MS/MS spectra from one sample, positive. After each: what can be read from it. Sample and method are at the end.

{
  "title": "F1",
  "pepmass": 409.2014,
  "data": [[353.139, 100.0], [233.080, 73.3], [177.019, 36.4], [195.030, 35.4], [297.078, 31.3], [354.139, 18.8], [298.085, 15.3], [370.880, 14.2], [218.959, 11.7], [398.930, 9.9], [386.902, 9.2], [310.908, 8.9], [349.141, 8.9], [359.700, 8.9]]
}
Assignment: [M+H]+ of C25H28O5; a weak lead is 6,8-Diprenylnaringenin, CC(C)=CCc1c(O)c(CC=C(C)C)c2c(c1O)C(=O)CC(c1ccc(O)cc1)O2 or something close to it. Class: Flavonoids. (p = 0.58). Retention time: 473 s.
Assigned peaks: 177.019 C9H5O4+; 233.080 C13H13O4+ (loss of C12H16O); 349.141 C22H21O4+ (loss of C3H8O); 353.139 C21H21O5+ (loss of C4H8)

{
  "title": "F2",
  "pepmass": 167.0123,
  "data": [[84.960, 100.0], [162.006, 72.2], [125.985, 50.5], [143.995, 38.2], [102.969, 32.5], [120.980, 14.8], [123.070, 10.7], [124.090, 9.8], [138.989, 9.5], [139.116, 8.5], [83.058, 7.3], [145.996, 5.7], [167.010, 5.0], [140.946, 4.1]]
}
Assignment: Likely inorganic or metal-containing ion. (p = 0.80). Retention time: 486 s.

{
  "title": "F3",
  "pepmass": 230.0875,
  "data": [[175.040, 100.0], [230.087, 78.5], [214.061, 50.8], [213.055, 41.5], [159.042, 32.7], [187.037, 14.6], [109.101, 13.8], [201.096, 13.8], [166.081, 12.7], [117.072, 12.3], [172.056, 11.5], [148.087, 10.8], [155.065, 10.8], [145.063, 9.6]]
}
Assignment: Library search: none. Formula: undetermined. Retention time: 540 s.

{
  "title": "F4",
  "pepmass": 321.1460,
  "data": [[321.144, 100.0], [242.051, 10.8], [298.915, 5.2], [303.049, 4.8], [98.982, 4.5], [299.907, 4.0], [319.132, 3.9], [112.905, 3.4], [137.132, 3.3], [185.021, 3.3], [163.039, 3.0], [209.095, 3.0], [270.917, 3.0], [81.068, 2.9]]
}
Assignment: Ion formula probably C19H22NaO3+. Another ion of the same compound would help confirm this. Retention time: 497 s.

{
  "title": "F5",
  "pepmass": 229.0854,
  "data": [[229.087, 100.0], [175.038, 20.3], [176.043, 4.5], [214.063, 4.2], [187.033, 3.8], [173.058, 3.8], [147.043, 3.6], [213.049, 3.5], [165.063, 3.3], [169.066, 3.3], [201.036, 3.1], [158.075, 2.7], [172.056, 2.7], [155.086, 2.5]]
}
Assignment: Composition C14H13O3+; not identified further. Class: Coumarins and derivatives. (p = 0.99). Retention time: 483 s.
Chance of each structure: Marmesin, CC(C)(O)C1Cc2cc3ccc(=O)oc3cc2O1 as [M+H-H2O]+, p=0.30; Seselin, CC1(C)C=Cc2c(ccc3ccc(=O)oc23)O1 as [M+H]+, p=0.07; not listed, p=0.63
Assigned peaks: 147.043 C9H7O2+ (loss of C5H6O); 155.086 C12H11+ (loss of C2H2O3); 169.066 C12H9O+ (loss of C2H4O2); 173.058 C11H9O2+ (loss of C3H4O); 175.038 C10H7O3+ (loss of C4H6); 229.087 C14H13O3+ (precursor)

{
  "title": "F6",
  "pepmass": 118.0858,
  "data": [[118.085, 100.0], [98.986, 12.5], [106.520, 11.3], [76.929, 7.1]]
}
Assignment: Composition C5H12NO2+; not identified further. This scan alone may not settle the call. Retention time: 478 s.

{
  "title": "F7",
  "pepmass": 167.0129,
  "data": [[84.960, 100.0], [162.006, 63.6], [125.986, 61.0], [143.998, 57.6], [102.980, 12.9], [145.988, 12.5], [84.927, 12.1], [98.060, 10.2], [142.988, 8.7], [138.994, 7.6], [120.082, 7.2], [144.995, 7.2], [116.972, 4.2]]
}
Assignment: Reads as calcium adduct ion (CaC5H7N2O2+). This scan alone may not settle the call. (p = 0.82). Retention time: 548 s.

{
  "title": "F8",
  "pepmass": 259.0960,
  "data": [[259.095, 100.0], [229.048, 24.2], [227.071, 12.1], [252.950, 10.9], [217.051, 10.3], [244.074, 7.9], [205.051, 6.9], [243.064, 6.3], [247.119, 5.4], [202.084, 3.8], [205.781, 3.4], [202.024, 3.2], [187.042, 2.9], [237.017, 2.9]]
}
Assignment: Composition C15H15O4+; not identified further. Retention time: 522 s.

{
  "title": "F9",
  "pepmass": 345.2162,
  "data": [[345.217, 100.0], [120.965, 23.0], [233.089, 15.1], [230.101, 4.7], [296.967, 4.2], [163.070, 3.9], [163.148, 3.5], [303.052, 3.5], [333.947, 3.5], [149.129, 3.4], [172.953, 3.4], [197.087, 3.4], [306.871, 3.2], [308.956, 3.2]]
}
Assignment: Ion formula probably C16H35NaO4P+. Retention time: 466 s.

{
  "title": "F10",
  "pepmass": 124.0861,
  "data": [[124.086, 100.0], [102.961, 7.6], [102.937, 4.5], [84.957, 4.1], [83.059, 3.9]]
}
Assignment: Composition C6H10N3+; not identified further. This scan alone may not settle the call. Retention time: 514 s.

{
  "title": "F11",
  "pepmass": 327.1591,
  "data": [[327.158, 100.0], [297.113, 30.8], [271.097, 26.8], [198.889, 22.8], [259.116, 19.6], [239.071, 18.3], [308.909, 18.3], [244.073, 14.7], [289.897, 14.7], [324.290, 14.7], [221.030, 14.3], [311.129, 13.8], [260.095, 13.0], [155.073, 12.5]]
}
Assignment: Ion formula probably C20H23O4+. Retention time: 541 s.

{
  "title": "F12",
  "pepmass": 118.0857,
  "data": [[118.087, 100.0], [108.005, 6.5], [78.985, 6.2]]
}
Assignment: Ion formula probably C5H12NO2+. Retention time: 542 s.

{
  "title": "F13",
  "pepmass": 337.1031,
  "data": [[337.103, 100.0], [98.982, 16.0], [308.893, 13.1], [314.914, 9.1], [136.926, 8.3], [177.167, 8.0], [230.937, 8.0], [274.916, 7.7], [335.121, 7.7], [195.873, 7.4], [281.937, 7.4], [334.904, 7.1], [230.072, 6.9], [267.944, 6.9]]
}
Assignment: Ion formula probably C18H18NaO5+. Another ion of the same compound would help confirm this. Retention time: 469 s.

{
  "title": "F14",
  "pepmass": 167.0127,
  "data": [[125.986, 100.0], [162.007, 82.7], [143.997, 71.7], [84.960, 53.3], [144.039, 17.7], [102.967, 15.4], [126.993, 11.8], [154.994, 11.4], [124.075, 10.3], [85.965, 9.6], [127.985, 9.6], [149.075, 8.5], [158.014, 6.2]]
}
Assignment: Reads as calcium adduct ion (CaC5H7N2O2+). This scan alone may not settle the call. (p = 0.83). Retention time: 516 s.

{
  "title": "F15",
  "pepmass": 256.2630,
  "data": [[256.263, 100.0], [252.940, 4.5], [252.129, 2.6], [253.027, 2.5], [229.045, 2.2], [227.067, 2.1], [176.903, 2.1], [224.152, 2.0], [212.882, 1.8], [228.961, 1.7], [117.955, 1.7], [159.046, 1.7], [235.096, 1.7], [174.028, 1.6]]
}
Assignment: Ion formula probably C16H34NO+. This scan alone may not settle the call. Retention time: 547 s.

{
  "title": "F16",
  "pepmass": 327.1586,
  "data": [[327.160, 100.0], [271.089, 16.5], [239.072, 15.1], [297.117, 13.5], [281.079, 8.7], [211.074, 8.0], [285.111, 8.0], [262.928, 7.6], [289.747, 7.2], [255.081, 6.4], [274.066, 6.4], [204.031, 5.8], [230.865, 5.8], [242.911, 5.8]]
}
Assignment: Ion formula probably C20H23O4+. This scan alone may not settle the call. Retention time: 510 s.

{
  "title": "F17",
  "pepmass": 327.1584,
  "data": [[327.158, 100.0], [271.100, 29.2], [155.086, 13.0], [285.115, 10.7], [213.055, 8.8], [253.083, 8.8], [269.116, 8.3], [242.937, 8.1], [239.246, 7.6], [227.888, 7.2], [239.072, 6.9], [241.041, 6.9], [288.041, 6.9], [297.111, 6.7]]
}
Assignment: Composition C20H23O4+; not identified further. This scan alone may not settle the call. Retention time: 477 s.

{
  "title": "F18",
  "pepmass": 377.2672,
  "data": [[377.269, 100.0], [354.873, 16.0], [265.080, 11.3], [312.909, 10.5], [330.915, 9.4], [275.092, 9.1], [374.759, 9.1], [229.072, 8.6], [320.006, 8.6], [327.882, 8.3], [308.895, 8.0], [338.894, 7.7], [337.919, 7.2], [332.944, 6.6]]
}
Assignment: Composition C21H38NaO4+; not identified further. Another ion of the same compound would help confirm this. Retention time: 525 s.

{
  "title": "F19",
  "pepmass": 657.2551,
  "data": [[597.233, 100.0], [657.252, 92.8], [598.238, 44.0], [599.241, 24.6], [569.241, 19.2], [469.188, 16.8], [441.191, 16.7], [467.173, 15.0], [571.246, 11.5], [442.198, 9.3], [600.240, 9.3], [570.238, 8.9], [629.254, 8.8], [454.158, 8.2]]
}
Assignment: Ion formula probably C35H37N4O9+. Another ion of the same compound would help confirm this. (p = 0.70). Retention time: 508 s.
Assigned peaks: 454.158 C23H24N3O7+; 569.241 C32H33N4O6+ (loss of C3H4O3); 571.246 C33H35N2O7+ (loss of C2H2N2O2); 597.233 C33H33N4O7+ (loss of C2H4O2); 599.241 C34H35N2O8+ (loss of CH2N2O); 629.254 C34H37N4O8+ (loss of CO); 657.252 C35H37N4O9+ (precursor)

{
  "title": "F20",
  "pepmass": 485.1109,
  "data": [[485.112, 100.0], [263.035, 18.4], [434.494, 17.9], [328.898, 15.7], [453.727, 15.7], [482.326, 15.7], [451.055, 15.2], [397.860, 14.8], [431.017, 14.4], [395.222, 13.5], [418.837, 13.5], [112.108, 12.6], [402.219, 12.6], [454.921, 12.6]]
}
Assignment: Ion formula probably C23H21F3N2NaO3S+. Another ion of the same compound would help confirm this. Much of the strong signal is not assigned to this ion. Retention time: 548 s.

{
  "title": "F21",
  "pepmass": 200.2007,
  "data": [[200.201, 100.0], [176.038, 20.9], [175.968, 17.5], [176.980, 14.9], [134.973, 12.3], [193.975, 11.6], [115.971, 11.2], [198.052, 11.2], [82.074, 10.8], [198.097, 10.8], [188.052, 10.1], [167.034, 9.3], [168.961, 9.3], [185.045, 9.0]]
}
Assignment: Ion formula probably C12H26NO+. This scan alone may not settle the call. Retention time: 492 s.

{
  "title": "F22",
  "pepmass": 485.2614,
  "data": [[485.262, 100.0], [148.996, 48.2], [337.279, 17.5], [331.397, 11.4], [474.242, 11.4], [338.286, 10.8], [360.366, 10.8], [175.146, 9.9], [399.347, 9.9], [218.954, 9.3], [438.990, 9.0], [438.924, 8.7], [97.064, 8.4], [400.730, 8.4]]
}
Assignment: Ion formula probably C23H43NaO7P+. This scan alone may not settle the call. Retention time: 485 s.

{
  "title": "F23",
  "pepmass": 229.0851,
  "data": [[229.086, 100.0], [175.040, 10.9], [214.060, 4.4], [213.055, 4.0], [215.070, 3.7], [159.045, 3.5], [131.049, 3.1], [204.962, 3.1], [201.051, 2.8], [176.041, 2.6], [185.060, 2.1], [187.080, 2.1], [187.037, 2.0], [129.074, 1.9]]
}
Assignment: Ion formula probably C14H13O3+. Retention time: 508 s.

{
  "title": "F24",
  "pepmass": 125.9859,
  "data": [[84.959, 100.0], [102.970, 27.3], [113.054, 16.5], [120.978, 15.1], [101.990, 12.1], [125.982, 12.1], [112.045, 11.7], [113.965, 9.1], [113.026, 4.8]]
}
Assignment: Reads as calcium adduct ion (CaC3H4NO2+). (p = 0.65). Retention time: 478 s.

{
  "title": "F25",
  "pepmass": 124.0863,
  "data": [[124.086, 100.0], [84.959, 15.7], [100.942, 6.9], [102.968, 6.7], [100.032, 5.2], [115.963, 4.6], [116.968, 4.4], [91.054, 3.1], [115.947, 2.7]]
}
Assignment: Ion formula probably C6H10N3+. This scan alone may not settle the call. Retention time: 545 s.

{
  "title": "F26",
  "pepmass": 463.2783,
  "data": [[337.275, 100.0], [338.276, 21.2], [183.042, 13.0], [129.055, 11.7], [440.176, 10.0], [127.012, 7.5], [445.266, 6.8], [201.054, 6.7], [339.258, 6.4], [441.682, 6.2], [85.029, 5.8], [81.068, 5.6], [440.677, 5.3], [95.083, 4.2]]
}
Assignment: C23H44O7P+; most likely C23H43O7P as [M+H]+. No structure assigned. Class: Glycerophospholipids. This scan alone may not settle the call. (p = 0.90). Retention time: 482 s.
Chance of each structure for C23H43O7P [M+H]+: CCCCCC=CCC=CCCCCCCCC(=O)OCC(O)COP(=O)(O)OCC, p=0.45; CCCCCC=CCC=CCCCCCCCC(=O)OCC(O)COP(=O)(OC)OC (in silico), p=0.04; CCCCCC=CCC=CCCCCCCCC(=O)OC(CO)COP(=O)(O)OCC (in silico), p=0.03; not listed, p=0.48
Assigned peaks: 85.029 C4H5O2+; 129.055 C6H9O3+; 183.042 C5H12O5P+; 201.054 C12H9O3+; 337.275 C21H37O3+ (loss of C2H7O4P)

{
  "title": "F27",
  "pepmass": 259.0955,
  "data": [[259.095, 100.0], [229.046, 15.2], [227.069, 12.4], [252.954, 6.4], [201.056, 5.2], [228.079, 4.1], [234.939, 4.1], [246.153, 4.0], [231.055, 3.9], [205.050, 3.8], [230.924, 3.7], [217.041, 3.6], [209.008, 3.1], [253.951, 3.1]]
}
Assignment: Composition C15H15O4+; not identified further. This scan alone may not settle the call. Retention time: 555 s.

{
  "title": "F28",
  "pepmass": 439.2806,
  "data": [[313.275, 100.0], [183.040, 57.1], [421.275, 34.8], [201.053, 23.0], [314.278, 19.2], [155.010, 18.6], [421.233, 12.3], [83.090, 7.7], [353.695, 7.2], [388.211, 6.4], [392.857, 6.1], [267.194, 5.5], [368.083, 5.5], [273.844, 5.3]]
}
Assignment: Ion formula probably C21H44O7P+. Class: Glycerophospholipids. (p = 0.63). Retention time: 521 s.
Chance of each structure for C21H43O7P [M+H]+: CCCCCCCCCCCCCCCC(=O)OCC(O)COP(=O)(O)OCC, p=0.38; CCCCCCCCCCCCCCCC(=O)OCC(O)COP(=O)(OC)OC, p=0.09; not listed, p=0.53
Assigned peaks: 155.010 C3H8O5P+; 183.040 C5H12O5P+; 313.275 C19H37O3+ (loss of C2H7O4P)

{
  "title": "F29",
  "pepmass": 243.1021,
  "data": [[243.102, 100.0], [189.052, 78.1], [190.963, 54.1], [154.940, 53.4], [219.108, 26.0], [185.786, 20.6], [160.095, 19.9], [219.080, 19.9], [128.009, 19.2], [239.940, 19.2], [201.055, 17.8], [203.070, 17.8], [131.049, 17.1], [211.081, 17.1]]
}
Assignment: Ion formula probably C15H15O3+. Retention time: 474 s.

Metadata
Sample origin: Citrus sinensis
Instrument: maXis 4G
Preparation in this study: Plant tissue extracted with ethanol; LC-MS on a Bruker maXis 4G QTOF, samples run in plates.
Sample metadata: genotype: rootstock: 897 (Cleo x Flying Dragon Trifoliate); material: Budwood; hlb disease rating: 2.5; health: Unclassified; strain: Ruby Red
Dataset: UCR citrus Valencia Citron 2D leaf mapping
